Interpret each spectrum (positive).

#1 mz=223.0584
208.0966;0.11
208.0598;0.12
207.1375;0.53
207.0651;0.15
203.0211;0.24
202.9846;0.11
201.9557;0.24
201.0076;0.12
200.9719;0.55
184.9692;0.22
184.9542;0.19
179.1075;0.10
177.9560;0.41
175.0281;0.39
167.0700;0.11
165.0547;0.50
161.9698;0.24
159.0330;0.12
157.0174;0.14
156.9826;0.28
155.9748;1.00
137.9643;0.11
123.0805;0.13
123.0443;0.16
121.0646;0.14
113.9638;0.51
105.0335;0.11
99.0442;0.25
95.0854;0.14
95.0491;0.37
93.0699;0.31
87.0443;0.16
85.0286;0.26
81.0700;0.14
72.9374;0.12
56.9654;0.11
Small ions: 123.0805 C8H11O+, 123.0443 C7H7O2+, 99.0442 C5H7O2+, 95.0854 C7H11+, 95.0491 C6H7O+, 93.0699 C7H9+, 87.0443 C4H7O2+, 85.0286 C4H5O2+, 81.0700 C6H9+. Formula: undetermined. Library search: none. RT = 27 s

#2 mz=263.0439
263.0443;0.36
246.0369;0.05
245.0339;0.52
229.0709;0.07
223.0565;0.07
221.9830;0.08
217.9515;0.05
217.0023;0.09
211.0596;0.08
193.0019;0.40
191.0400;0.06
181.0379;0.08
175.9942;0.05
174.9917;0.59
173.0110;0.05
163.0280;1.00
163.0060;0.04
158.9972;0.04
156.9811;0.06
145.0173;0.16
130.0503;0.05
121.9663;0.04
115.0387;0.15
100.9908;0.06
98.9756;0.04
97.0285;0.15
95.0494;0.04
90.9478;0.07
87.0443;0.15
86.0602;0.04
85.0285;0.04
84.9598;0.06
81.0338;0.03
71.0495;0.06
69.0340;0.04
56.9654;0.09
Precursor loses H2O to 245.0339. Ranked ion formulas (unconfirmed): C6H17O7P2+ 0.65. The first would be C6H16O7P2 as [M+H]+. Assuming C6H17O7P2+: main product ions: 245.0339 C6H15O6P2+, 217.0023 C4H11O6P2+, 193.0019 C2H11O6P2+, 174.9917 C2H9O5P2+, 163.0280 C2H13O4P2+, 158.9972 C2H9O4P2+, 156.9811 C2H7O4P2+, 145.0173 C2H11O3P2+, 115.0387 C5H7O3+, 97.0285 C5H5O2+, 95.0494 C6H7O+, 87.0443 C4H7O2+, 85.0285 C4H5O2+, 71.0495 C4H7O+, 69.0340 C4H5O+. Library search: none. RT = 23 s

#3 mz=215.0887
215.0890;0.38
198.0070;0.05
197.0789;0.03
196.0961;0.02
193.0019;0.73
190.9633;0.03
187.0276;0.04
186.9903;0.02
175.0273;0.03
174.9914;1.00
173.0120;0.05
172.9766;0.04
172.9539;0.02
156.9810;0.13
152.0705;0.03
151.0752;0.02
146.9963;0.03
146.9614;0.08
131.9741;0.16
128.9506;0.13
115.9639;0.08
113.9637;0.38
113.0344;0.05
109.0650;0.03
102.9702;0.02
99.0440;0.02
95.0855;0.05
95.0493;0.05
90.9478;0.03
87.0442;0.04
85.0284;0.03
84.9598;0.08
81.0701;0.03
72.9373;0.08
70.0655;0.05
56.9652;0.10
Tentative composition C8H16NaO5+. This ion alone may not settle the call. Much of the strong signal is not assigned to this ion. RT = 24 s

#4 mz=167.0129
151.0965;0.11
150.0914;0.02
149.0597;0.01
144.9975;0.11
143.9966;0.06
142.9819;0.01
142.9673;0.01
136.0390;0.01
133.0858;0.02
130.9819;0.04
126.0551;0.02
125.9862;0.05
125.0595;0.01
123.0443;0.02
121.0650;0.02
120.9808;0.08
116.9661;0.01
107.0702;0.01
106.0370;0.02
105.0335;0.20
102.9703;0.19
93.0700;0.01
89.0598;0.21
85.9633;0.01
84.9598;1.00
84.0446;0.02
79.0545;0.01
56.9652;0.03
Reads as inorganic or metal-containing ion. RT = 26 s

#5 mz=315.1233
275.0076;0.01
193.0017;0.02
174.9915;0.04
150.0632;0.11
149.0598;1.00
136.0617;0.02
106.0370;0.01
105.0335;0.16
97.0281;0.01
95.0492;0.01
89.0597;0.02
[M+H]+ of C18H18O5, probably Diethylene glycol dibenzoate, O=C(OCCOCCOC(=O)c1ccccc1)c1ccccc1. RT = 23 s.
Annotated peaks: 105.0335 C7H5O+ benzoyl; 149.0598 C9H9O2+
Ranked candidates for C18H18O5 [M+H]+: Diethylene glycol dibenzoate, O=C(OCCOCCOC(=O)c1ccccc1)c1ccccc1 (0.84); not listed (0.16)

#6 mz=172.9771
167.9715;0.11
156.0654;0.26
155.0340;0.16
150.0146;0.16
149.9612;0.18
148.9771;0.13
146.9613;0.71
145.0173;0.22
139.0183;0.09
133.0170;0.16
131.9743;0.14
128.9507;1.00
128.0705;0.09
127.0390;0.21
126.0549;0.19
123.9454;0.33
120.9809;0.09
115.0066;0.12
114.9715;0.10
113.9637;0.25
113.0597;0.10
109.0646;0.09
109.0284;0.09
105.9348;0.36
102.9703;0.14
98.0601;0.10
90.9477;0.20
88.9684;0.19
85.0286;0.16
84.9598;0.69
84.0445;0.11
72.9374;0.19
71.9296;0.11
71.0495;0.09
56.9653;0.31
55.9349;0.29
Probably not a sample metabolite as such: iron adduct ion, FeC4H7NO3+. RT = 22 s

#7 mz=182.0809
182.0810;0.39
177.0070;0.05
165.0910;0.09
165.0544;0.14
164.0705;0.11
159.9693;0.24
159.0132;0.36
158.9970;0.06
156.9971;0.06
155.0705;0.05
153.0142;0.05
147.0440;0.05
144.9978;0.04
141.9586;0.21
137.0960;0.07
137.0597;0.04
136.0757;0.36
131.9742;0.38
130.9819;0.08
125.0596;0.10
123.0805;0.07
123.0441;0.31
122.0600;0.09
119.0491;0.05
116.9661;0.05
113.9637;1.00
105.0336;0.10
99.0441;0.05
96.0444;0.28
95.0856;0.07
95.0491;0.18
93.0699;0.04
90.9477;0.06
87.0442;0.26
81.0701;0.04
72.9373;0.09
Tentative composition C9H12NO3+. RT = 22 s

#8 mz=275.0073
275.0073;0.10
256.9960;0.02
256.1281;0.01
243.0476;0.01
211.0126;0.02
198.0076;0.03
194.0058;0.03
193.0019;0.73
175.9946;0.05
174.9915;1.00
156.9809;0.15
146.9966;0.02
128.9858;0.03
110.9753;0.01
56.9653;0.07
Reads as metal adduct ion. RT = 24 s

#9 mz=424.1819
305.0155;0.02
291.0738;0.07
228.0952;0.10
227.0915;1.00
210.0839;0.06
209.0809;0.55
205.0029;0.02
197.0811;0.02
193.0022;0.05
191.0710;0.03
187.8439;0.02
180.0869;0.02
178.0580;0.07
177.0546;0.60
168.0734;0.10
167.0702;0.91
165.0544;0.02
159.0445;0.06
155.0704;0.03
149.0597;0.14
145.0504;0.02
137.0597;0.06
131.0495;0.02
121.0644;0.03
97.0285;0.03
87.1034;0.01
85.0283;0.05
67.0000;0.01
[M+NH4]+ of C17H26O11; a weak lead is COc1cc(C(O)C(CO)OC2OC(CO)C(O)C(O)C2O)cc(OC)c1O or something close to it. RT = 23 s.
Annotated peaks: 85.0283 C4H5O2+; 137.0597 C8H9O2+; 149.0597 C9H9O2+; 159.0445 C10H7O2+; 167.0702 C9H11O3+; 177.0546 C10H9O3+; 209.0809 C11H13O4+; 227.0915 C11H15O5+
Ranked candidates for C17H26O11 [M+NH4]+: COc1cc(C(O)C(O)CO)cc(OC)c1OC1OC(CO)C(O)C(O)C1O (0.15); COc1cc(C(O)C(CO)OC2OC(CO)C(O)C(O)C2O)cc(OC)c1O (0.13); COc1cc(C(OC2OC(CO)C(O)C(O)C2O)C(O)CO)cc(OC)c1O (0.12); COc1cc(C(O)C(O)COC2OC(CO)C(O)C(O)C2O)cc(OC)c1O (0.03); not listed (0.57)

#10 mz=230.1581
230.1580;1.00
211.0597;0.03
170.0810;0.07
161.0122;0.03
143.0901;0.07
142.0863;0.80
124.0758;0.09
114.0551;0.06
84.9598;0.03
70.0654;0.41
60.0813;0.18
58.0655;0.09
[M]+ of C11H21N2O3; best candidate, uncertain: Tmap, CC(C(=O)N1CCCC1C(=O)[O-])[N+](C)(C)C. Class: Carboxylic acids and derivatives. What was isolated is the M+1 isotope of that ion. RT = 24 s

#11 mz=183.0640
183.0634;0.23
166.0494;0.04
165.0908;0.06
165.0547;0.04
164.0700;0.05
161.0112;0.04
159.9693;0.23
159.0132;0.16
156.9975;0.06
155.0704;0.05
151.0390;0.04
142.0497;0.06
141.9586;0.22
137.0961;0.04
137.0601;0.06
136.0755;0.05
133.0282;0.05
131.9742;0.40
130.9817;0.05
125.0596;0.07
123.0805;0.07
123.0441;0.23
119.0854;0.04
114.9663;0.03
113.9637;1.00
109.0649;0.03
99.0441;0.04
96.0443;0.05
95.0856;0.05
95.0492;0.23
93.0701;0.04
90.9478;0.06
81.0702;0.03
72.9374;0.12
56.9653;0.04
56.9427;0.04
Precursor loses C2H4O2 to 123.0441. Small ions: 142.0497 C6H8NO3+, 123.0805 C8H11O+, 123.0441 C7H7O2+, 95.0856 C7H11+, 95.0492 C6H7O+. Formula: undetermined. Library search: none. RT = 25 s

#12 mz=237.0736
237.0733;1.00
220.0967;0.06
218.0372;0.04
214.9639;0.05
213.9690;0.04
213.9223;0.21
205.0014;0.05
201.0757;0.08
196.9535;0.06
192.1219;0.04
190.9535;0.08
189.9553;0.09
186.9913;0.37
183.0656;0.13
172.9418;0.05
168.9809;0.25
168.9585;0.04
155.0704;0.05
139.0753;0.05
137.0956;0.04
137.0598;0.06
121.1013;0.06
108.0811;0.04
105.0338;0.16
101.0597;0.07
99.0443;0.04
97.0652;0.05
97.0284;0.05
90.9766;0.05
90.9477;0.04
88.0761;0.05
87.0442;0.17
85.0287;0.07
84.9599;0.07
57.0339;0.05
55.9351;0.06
Tentative composition C10H14NaO5+. This ion alone may not settle the call. RT = 25 s

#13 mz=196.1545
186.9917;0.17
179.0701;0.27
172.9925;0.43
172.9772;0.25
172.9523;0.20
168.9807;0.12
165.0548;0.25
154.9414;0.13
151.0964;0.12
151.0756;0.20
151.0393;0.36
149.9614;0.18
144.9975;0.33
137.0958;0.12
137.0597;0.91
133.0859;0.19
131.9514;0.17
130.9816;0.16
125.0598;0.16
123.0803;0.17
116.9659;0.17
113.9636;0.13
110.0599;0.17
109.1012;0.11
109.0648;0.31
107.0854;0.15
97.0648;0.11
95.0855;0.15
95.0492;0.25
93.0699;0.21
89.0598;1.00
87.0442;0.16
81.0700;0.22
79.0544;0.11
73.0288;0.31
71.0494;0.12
Tentative composition C8H22NO4+. Much of the strong signal is not assigned to this ion. RT = 26 s

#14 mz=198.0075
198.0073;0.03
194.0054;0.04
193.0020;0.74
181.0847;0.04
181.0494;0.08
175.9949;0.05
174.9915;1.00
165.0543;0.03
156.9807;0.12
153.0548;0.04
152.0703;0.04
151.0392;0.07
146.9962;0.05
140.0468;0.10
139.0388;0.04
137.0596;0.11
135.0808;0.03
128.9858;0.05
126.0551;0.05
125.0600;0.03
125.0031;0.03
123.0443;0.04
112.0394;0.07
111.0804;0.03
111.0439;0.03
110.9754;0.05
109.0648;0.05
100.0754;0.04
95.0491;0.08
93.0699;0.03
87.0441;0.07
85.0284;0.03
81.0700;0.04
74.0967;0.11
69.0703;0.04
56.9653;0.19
Reads as metal adduct ion. RT = 24 s

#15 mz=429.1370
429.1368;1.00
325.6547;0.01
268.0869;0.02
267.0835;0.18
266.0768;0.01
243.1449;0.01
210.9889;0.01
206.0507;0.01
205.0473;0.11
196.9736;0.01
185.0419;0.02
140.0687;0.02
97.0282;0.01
[M+Na]+ of C17H26O11; a weak lead is COc1cc(C(O)C(O)CO)cc(OC)c1OC1OC(CO)C(O)C(O)C1O or something close to it. RT = 23 s.
Annotated peaks: 185.0419 C6H10NaO5+; 205.0473 C9H10NaO4+; 267.0835 C11H16NaO6+; 429.1368 C17H26NaO11+ precursor
Ranked candidates for C17H26O11 [M+Na]+: COc1cc(C(O)C(O)CO)cc(OC)c1OC1OC(CO)C(O)C(O)C1O (0.69); not listed (0.31)

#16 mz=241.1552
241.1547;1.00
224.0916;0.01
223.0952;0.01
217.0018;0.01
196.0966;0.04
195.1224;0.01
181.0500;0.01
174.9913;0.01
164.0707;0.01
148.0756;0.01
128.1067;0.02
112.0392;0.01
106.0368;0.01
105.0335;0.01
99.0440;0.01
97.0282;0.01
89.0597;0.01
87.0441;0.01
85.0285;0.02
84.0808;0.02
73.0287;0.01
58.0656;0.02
Tentative composition C12H21N2O3+. RT = 23 s.
Annotated peaks: 58.0656 C3H8N+; 73.0287 C3H5O2+; 84.0808 C5H10N+; 85.0285 C4H5O2+; 87.0441 C4H7O2+; 97.0282 C5H5O2+; 99.0440 C5H7O2+; 105.0335 C7H5O+; 112.0392 C5H6NO2+; 128.1067 C7H14NO+; 148.0756 C9H10NO+ (C3H11NO2 lost); 164.0707 C9H10NO2+ (C3H11NO lost); 196.0966 C10H14NO3+ (C2H7N lost); 241.1547 C12H21N2O3+ precursor

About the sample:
Organism or sample type: Homo sapiens
Acquired on: Q Exactive
Method: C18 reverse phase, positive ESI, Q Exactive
Material: arm skin swab
Time: day 4
Extract: ethanol-water (9:1)
